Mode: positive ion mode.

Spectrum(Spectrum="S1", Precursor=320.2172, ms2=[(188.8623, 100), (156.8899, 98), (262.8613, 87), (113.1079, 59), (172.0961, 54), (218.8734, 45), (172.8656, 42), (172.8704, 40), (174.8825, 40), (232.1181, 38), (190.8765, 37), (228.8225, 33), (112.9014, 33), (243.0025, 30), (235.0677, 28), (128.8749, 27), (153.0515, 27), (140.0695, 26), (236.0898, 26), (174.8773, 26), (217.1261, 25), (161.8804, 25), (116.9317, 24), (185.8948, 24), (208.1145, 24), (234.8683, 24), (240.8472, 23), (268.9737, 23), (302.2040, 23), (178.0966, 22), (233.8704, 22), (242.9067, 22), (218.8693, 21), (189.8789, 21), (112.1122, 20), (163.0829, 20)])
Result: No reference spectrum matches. No formula scored well. Low-mass fragments fit 113.1079 C6H13N2+, 112.1122 C7H14N+. Elutes at 381 s. Collision energy 15.

Spectrum(Spectrum="S2", Precursor=366.1534, ms2=[(190.1231, 100, "C12H16NO+"), (174.0911, 25, "C11H12NO+"), (160.0746, 22), (191.1269, 20), (148.0762, 17, "C9H10NO+"), (134.0598, 13, "C8H8NO+"), (146.0597, 10, "C9H8NO+"), (175.0979, 7, "C8H15O4+"), (214.1228, 5, "C14H16NO+"), (131.0471, 5), (189.1076, 5), (220.9180, 4), (145.0996, 4), (308.9932, 4), (147.0655, 4), (366.1518, 4, "C18H24NO7+ precursor"), (347.1581, 4), (130.0660, 3), (142.0305, 3), (175.0906, 3), (160.0817, 3), (164.0897, 3), (146.0651, 3), (148.1138, 3), (161.0834, 3), (120.0828, 3), (137.0428, 3), (218.0790, 3), (146.0978, 2), (184.0756, 2), (243.2834, 2), (275.8360, 2), (183.1316, 2), (271.1195, 2), (122.0593, 2), (173.0827, 2)])
Result: [M+H]+ of C18H23NO7; a weak lead is CC(C)CC1=CC2C(OC(=O)C3OC(O)(CO)C(O)C3O)=CN=C2C=C1 or something close to it. Elutes at 407 s. Collision energy 15.
Ranked candidates for C18H23NO7 [M+H]+: CC(C)CC1=CC2C(OC(=O)C3OC(O)(CO)C(O)C3O)=CN=C2C=C1 (0.67); other (0.33)

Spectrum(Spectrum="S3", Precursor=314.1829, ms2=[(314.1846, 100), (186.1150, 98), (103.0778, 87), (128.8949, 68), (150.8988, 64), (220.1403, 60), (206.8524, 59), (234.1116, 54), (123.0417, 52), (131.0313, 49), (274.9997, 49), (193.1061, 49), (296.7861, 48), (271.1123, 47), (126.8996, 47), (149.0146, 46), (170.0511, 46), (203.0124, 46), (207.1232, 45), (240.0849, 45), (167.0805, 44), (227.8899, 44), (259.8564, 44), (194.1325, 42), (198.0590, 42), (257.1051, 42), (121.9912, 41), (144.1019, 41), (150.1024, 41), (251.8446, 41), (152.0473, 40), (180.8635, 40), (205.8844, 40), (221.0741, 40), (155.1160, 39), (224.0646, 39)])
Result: Ion formula probably C16H25N3NaO2+. This ion alone may not settle the call. Some main peaks are unassigned, so the spectrum may be mixed. Elutes at 428 s. Collision energy 15.

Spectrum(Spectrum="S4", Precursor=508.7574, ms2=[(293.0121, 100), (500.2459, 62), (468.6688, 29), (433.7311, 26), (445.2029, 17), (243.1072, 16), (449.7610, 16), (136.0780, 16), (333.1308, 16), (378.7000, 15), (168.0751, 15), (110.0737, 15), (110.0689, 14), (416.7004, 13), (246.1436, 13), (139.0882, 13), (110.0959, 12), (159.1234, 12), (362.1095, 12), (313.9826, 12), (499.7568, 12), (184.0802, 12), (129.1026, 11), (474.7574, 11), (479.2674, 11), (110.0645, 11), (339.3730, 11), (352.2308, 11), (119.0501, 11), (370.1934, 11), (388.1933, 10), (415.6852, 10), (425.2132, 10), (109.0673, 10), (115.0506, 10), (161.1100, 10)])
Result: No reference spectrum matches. No formula scored well. Low-mass fragments fit 129.1026 C6H13N2O+, 115.0506 C4H7N2O2+, 110.0959 C7H12N+. The spectrum may be mixed. Elutes at 429 s. Collision energy 15.

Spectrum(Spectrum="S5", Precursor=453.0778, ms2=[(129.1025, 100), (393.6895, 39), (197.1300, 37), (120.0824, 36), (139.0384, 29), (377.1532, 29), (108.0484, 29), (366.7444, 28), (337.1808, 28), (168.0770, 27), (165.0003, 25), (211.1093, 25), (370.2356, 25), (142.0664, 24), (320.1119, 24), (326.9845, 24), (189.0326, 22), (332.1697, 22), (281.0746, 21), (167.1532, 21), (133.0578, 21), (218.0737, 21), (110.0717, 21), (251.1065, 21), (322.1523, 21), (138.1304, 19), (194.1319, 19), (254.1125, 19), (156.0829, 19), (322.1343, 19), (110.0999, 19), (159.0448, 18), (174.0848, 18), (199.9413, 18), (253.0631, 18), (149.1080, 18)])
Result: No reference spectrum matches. No formula scored well. Low-mass fragments fit 168.0770 C7H10N3O2+, 149.1080 C9H13N2+, 129.1025 C6H13N2O+. Elutes at 435 s. Collision energy 15.

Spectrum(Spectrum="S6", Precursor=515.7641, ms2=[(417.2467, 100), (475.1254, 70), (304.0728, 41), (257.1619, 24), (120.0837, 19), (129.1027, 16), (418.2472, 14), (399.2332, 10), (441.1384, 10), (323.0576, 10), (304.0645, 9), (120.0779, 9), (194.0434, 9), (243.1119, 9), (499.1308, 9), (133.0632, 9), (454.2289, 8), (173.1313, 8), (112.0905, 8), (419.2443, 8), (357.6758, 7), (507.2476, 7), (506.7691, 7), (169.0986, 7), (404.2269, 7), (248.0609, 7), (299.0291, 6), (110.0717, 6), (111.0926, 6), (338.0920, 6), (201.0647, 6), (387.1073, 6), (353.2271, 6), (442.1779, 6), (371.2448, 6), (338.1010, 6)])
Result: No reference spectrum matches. No formula scored well. Low-mass fragments fit 129.1027 C6H13N2O+, 111.0926 C6H11N2+. The spectrum may be mixed. Elutes at 437 s. Collision energy 15.

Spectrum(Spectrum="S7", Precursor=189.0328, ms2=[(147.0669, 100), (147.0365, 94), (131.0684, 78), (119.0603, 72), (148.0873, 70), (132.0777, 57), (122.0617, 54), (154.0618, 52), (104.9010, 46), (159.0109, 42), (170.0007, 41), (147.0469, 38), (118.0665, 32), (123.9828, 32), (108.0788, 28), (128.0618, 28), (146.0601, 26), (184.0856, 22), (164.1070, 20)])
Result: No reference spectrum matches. No formula scored well. Elutes at 446 s. Collision energy 15.

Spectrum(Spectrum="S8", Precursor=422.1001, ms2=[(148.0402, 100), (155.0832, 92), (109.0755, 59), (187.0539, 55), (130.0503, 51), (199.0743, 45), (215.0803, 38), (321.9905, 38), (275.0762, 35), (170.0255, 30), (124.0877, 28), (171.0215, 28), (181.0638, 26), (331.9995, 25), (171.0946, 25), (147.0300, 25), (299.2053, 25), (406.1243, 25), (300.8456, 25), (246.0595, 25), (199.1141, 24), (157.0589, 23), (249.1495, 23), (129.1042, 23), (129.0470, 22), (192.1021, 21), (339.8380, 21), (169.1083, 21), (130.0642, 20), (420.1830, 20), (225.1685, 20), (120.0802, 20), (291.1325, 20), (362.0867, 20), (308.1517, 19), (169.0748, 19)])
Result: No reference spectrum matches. No formula scored well. Low-mass fragments fit 169.1083 C7H13N4O+, 130.0503 C5H8NO3+, 109.0755 C6H9N2+. Elutes at 446 s. Collision energy 15.

Spectrum(Spectrum="S9", Precursor=316.2109, ms2=[(102.0920, 100, "C5H12NO+"), (123.1174, 78, "C9H15+"), (316.2152, 34, "C16H30NO5+ precursor"), (258.8969, 10), (109.1011, 10, "C8H13+"), (115.0398, 10, "C5H7O3+"), (144.0819, 9, "C10H10N+"), (120.0692, 9), (128.1085, 9), (119.0360, 9), (144.1025, 8, "C7H14NO2+"), (281.0932, 8), (130.0853, 8), (162.0687, 8), (212.8568, 8), (229.0468, 8), (110.0710, 7), (127.0545, 6, "C10H7+"), (144.8751, 6), (268.1624, 6), (269.1885, 6), (200.1238, 6), (155.8627, 6), (140.0919, 6), (121.0304, 6), (169.0760, 6), (260.1207, 6), (184.8636, 6), (240.0177, 6), (113.9868, 6), (104.9679, 6), (230.0163, 5), (132.0997, 5), (158.0943, 5), (129.1001, 5), (135.0296, 5, "C4H7O5+")])
Result: Ion formula probably C16H30NO5+. The call may need more than this one scan. Elutes at 451 s. Collision energy 15.

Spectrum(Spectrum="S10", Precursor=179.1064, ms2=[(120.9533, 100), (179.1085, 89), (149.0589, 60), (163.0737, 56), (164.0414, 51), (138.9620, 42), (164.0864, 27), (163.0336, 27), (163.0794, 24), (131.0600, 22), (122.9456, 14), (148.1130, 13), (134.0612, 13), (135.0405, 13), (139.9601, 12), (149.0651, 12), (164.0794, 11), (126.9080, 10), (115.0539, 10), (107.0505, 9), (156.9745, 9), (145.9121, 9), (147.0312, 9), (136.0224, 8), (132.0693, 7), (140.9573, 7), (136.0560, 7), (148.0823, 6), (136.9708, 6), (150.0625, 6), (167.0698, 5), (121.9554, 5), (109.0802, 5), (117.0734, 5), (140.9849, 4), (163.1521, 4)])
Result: Ion formula probably C11H15O2+. Some main peaks are unassigned, so the spectrum may be mixed. Elutes at 471 s. Collision energy 15.

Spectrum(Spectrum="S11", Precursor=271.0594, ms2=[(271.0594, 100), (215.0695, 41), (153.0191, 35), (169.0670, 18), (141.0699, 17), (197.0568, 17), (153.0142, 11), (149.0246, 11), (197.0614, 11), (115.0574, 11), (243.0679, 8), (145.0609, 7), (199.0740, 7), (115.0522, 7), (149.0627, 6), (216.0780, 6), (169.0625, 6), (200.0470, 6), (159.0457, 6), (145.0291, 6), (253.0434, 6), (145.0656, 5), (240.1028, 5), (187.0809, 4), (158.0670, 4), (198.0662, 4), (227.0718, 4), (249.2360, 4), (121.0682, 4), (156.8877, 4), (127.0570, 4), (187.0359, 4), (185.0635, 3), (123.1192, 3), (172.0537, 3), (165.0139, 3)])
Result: Ion formula probably C15H11O5+. The call may need more than this one scan. Elutes at 477 s. Collision energy 15.

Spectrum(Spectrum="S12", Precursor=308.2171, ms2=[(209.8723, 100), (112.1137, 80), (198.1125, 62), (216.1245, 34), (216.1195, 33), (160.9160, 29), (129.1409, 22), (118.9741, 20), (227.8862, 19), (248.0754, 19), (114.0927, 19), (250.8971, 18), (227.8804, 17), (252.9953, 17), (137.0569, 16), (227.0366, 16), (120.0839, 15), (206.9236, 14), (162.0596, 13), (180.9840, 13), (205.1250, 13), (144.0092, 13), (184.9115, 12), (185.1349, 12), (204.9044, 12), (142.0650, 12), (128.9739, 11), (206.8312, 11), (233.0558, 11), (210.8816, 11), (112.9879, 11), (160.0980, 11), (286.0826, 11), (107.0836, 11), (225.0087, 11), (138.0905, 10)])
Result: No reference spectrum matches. No formula scored well. Elutes at 480 s. Collision energy 15.

Spectrum(Spectrum="S13", Precursor=234.1483, ms2=[(188.1060, 100), (192.1393, 97, "C12H18NO+"), (148.0762, 82, "C9H10NO+"), (234.1478, 49, "C14H20NO2+ precursor"), (146.0601, 46, "C9H8NO+"), (216.1406, 45), (134.0610, 45, "C8H8NO+"), (133.0532, 38, "C8H7NO+•"), (147.0693, 36), (173.0862, 34), (122.0600, 32, "C7H8NO+"), (176.0717, 29, "C10H10NO2+"), (173.0813, 24), (172.0760, 22, "C11H10NO+"), (120.0813, 22, "C8H10N+"), (204.1017, 21, "C12H14NO2+"), (205.1046, 19), (137.0867, 19), (158.0950, 19), (176.1042, 18), (163.0958, 17), (121.0675, 17), (150.0899, 16), (131.0732, 16, "C9H9N+•"), (150.9171, 16), (144.0447, 16), (132.9022, 16), (189.1059, 15), (118.0658, 15, "C8H8N+"), (109.0534, 15, "C6H7NO+•"), (108.0453, 14, "C6H6NO+"), (177.0733, 13), (192.1076, 13), (144.0828, 13), (130.0665, 12), (119.0731, 12, "C8H9N+•")])
Result: Ion formula C14H20NO2+; adduct and structure open. Elutes at 488 s. Collision energy 15.

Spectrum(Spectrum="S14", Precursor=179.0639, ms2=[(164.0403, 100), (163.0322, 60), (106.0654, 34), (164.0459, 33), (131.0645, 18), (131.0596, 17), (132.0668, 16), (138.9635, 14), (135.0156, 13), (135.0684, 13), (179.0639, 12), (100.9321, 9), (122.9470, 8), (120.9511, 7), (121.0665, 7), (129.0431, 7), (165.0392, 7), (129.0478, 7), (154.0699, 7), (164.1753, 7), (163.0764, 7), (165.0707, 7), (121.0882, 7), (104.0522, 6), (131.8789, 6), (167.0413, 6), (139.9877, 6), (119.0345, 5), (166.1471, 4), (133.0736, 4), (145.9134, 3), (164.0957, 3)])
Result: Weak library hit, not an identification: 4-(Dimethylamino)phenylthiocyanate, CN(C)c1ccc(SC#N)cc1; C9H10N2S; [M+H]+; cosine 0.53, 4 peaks. No formula scored well. Low-mass fragments fit 106.0654 C7H8N+. Elutes at 490 s. Collision energy 15.

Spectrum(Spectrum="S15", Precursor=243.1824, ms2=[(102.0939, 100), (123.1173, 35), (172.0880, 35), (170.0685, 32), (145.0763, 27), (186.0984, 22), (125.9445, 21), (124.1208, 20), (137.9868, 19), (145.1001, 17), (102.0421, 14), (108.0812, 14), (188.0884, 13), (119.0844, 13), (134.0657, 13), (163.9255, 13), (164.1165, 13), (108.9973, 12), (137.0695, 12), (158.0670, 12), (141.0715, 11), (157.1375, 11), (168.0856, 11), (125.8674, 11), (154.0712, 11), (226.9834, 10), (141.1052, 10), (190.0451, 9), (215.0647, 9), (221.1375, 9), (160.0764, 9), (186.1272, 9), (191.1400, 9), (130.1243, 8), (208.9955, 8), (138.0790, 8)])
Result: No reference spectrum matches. No formula scored well. Low-mass fragments fit 123.1173 C9H15+, 108.0812 C7H10N+. Elutes at 492 s. Collision energy 15.

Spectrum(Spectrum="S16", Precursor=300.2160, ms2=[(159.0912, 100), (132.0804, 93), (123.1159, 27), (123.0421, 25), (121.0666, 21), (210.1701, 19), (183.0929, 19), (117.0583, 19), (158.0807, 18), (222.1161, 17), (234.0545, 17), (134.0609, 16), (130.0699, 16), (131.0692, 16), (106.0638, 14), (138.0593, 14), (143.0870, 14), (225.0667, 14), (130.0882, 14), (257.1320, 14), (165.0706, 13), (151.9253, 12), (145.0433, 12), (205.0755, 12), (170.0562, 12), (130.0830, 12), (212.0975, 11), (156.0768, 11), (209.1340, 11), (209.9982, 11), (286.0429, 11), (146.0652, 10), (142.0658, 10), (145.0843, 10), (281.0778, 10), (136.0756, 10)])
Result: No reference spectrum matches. No formula scored well. Elutes at 496 s. Collision energy 15.

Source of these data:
Instrument: Waters SYNAPT G2-S
